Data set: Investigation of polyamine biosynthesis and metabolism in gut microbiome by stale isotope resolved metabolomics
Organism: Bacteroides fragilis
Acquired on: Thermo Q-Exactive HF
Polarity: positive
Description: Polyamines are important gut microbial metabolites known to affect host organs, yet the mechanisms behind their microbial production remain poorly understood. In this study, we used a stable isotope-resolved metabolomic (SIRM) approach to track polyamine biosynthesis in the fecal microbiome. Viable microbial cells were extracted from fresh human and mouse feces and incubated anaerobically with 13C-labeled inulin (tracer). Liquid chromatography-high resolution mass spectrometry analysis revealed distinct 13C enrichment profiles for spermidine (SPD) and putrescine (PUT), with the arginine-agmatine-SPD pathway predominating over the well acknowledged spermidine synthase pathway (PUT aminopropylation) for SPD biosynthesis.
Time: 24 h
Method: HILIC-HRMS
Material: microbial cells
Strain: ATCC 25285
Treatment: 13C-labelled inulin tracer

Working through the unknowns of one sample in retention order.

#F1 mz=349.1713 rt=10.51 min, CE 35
  70.066 -- 31 <C4H8N+>
  84.081 -- 100 <C5H10N+>
  110.072 -- 20 <C5H8N3+>
  129.102 -- 95 <C6H13N2O+>
  130.086 -- 57 <C6H12NO2+>
  137.046 -- 31 <C5H5N4O+>
  147.113 -- 81 <C6H15N2O2+>
  157.061 -- 28 <C6H9N2O3+>
  262.139 -- 20 <C10H20N3O5+ loss of C3H5NO2>
  349.171 -- 52 <C13H25N4O7+ (precursor)>
Tentatively aspartylseryllysine, NCCCCC(NC(=O)C(CO)NC(=O)C(N)CC(=O)O)C(=O)O or a related isomer (C13H24N4O7, [M+H]+).
Chance of each structure for C13H24N4O7 [M+H]+: Ser-Asp-Lys, NCCCCC(NC(=O)C(CC(=O)O)NC(=O)C(N)CO)C(=O)O (0.30); aspartylseryllysine, NCCCCC(NC(=O)C(CO)NC(=O)C(N)CC(=O)O)C(=O)O (0.05); not listed (0.65)

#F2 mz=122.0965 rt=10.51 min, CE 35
  70.066 -- 13 <C4H8N+ loss of C4H4>
  84.081 -- 8 <C5H10N+ loss of C3H2>
  105.070 -- 100 <C8H9+ loss of NH3>
  106.073 -- 3
  122.097 -- 17 <C8H12N+ (precursor)>
[M+H]+ of C8H11N, probably Phenethylamine, NCCc1ccccc1.
Chance of each structure for C8H11N [M+H]+: Phenethylamine, NCCc1ccccc1 (0.75); not listed (0.25)

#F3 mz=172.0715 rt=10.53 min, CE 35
  70.066 -- 35 <C4H8N+>
  72.045 -- 16 <C3H6NO+>
  84.081 -- 11 <C5H10N+ loss of CN2O3>
  89.071 -- 25 <C3H9N2O+ loss of C3HNO2>
  125.108 -- 62
  128.034 -- 25 <C5H6NO3+ loss of CH4N2>
  145.061 -- 12 <C5H9N2O3+ loss of HCN>
  155.045 -- 37 <C6H7N2O3+ loss of NH3>
  156.138 -- 28
  172.072 -- 100 <C6H10N3O3+ (precursor)>
Best ion formula, uncertain: C6H10N3O3+.

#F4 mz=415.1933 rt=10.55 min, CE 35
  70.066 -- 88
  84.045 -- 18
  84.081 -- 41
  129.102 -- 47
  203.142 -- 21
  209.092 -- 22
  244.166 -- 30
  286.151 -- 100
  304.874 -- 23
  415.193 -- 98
Neutral losses: C5H7NO3 to 286.151. Small ions: 129.102 C6H13N2O+, 84.081 C5H10N+, 84.045 C4H6NO+, 70.066 C4H8N+.

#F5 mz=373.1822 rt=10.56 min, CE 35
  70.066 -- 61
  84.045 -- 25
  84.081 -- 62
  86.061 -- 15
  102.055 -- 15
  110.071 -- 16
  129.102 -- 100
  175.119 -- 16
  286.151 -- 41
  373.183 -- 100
Small ions: 129.102 C6H13N2O+, 110.071 C5H8N3+, 102.055 C4H8NO2+, 86.061 C4H8NO+, 84.081 C5H10N+, 84.045 C4H6NO+, 70.066 C4H8N+. Candidate ion formulas, none certain: C14H25N6O6+ 0.49; C13H29N2O10+ 0.16.

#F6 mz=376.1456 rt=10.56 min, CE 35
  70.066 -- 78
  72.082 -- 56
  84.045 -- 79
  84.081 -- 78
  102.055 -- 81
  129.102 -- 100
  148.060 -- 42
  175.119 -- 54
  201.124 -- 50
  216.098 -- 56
Candidate ion formulas, none certain: C13H22N5O8+ 0.57. The first would be C13H21N5O8 as [M+H]+. Assuming C13H22N5O8+: fragment formulas: 216.098 C8H14N3O4+, 201.124 C9H17N2O3+, 175.119 C6H15N4O2+, 148.060 C5H10NO4+, 129.102 C6H13N2O+, 102.055 C4H8NO2+, 84.081 C5H10N+, 84.045 C4H6NO+, 72.082 C4H10N+, 70.066 C4H8N+.

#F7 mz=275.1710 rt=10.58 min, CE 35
  60.056 -- 18
  70.066 -- 100 <C4H8N+>
  84.081 -- 47 <C5H10N+>
  112.087 -- 28 <C5H10N3+>
  130.086 -- 18 <C6H12NO2+>
  130.098 -- 15 <C5H12N3O+>
  172.097 -- 22 <C8H14NO3+>
  175.119 -- 22 <C6H15N4O2+>
  197.140 -- 15 <C9H17N4O+ loss of C2H6O3>
  234.185 -- 19
Likely formula C11H22N4O4 ([M+H]+, ion C11H23N4O4+).

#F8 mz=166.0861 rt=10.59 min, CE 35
  60.056 -- 5
  70.066 -- 57 <C4H8N+ loss of C5H4O2>
  71.069 -- 6
  112.087 -- 4
  116.071 -- 5 <C5H10NO2+ loss of C4H2>
  120.081 -- 100 <C8H10N+ loss of CH2O2>
  121.084 -- 4
  137.091 -- 6
  158.093 -- 5
  166.086 -- 5 <C9H12NO2+ (precursor)>
Best ion formula, uncertain: C9H12NO2+. This spectrum alone may not be enough to confirm it.
Chance of each structure for C9H11NO2 [M+H]+: Phenylalanine, NC(Cc1ccccc1)C(=O)O (0.08); Atrolactamide, CC(O)(C(N)=O)c1ccccc1 (0.03); not listed (0.89)

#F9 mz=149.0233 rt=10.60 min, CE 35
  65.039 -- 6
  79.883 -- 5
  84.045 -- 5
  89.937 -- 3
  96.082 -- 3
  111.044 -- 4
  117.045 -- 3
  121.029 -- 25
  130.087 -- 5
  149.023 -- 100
Composition C8H5O3+; not identified further.

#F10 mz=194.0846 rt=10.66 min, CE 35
  70.066 -- 59 <C4H8N+>
  72.081 -- 51 <C4H10N+>
  112.087 -- 7
  123.011 -- 25 <C3H7O3S+ loss of C4H9N>
  127.087 -- 6
  135.044 -- 10
  147.081 -- 6
  163.039 -- 6
  165.100 -- 36
  194.085 -- 100 <C7H16NO3S+ (precursor)>
Best ion formula, uncertain: C7H16NO3S+. The spectrum may be mixed.
Chance of each structure: C=C[N+](C)(C)CCCS(=O)(=O)O as [M]+ (in silico) (0.13); 3-[2-hydroxypropyl(methyl)amino]propane-1-sulfonic acid, CC(O)CN(C)CCCS(=O)(=O)O as [M+H-H2O]+ (0.05); C[N+](C)(CCO)CCCS(=O)(=O)[O-] as [M+H-H2O]+ (0.04); not listed (0.78)

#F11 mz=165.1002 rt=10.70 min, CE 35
  60.056 -- 11
  70.066 -- 100 <C4H8N+ loss of C5H5NO>
  112.087 -- 7
  116.071 -- 10
  120.081 -- 75 <C8H10N+ loss of CH3NO>
  127.087 -- 6 <C6H11N2O+ loss of C3H2>
  130.098 -- 5
  140.082 -- 6
  158.092 -- 9
  165.102 -- 6 <C9H13N2O+ (precursor)>
Likely formula C9H12N2O ([M+H]+, ion C9H13N2O+).

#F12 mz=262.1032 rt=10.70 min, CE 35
  70.066 -- 41 <C4H8N+>
  84.045 -- 37 <C4H6NO+>
  84.081 -- 74 <C5H10N+>
  129.102 -- 67 <C6H13N2O+>
  130.086 -- 50 <C6H12NO2+>
  133.061 -- 41 <C4H9N2O3+>
  147.113 -- 41 <C6H15N2O2+>
  158.092 -- 54 <C6H12N3O2+>
  175.119 -- 100
  227.066 -- 38 <C9H11N2O5+ loss of H2O + NH3>
Likely formula C9H15N3O6 ([M+H]+, ion C9H16N3O6+). The spectrum may be mixed.
Chance of each structure for C9H15N3O6 [M+H]+: aspartylglutamine, NC(=O)CCC(NC(=O)C(N)CC(=O)O)C(=O)O (0.11); Asn-Glu, NC(=O)CC(N)C(=O)NC(CCC(=O)O)C(=O)O (0.06); glu-asn, NC(=O)CC(NC(=O)C(N)CCC(=O)O)C(=O)O (0.04); not listed (0.79)

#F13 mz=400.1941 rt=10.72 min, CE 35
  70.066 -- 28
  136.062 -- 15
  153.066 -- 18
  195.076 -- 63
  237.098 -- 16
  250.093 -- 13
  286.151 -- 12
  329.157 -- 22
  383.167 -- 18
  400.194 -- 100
Small ions: 153.066 C7H9N2O2+, 136.062 C5H6N5+, 70.066 C4H8N+.

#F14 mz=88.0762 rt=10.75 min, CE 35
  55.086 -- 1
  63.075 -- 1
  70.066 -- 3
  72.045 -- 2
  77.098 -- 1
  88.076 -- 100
Neutral losses: H2O to 70.066. Small ions: 72.045 C3H6NO+, 70.066 C4H8N+.

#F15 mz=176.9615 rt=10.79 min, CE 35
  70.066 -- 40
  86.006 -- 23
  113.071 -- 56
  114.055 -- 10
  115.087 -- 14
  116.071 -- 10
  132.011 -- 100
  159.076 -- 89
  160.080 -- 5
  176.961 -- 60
Unassigned.
